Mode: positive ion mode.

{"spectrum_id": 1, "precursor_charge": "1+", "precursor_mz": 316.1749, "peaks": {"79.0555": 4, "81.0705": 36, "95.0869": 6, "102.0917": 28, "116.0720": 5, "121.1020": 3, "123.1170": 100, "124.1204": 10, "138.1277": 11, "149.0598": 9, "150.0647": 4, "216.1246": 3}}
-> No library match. Candidate ion formulas, none certain: C15H26NO6+ 0.71. Assuming C15H26NO6+: assigned ions: 149.0598 C9H9O2+, 138.1277 C9H16N+, 102.0917 C5H12NO+, 81.0705 C6H9+. Eluted at 235 s.

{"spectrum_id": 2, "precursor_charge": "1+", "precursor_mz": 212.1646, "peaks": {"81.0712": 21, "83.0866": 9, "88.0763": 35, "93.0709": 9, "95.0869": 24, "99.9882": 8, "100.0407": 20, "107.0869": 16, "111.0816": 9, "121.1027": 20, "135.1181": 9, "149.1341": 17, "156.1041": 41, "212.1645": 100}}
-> Tentative composition C12H22NO2+. Eluted at 237 s.

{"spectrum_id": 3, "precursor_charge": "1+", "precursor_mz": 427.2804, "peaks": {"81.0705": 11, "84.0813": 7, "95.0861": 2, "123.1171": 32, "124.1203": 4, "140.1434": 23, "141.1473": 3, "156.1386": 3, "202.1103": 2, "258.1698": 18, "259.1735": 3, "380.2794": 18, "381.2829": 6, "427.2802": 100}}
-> Tentative composition C22H39N2O6+. Eluted at 238 s.
Peak assignments: 427.2802: precursor; 258.1698: C13H24NO4+; 156.1386: C9H18NO+; 140.1434: C9H18N+; 95.0861: C7H11+; 84.0813: C5H10N+; 81.0705: C6H9+

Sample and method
Listed for the study as a whole: Homo sapiens, environmental samples
MS platform: Orbitrap (Q-Exactive)
Study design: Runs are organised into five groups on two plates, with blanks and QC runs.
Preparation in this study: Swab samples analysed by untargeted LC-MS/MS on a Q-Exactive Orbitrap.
Material: swab
MassIVE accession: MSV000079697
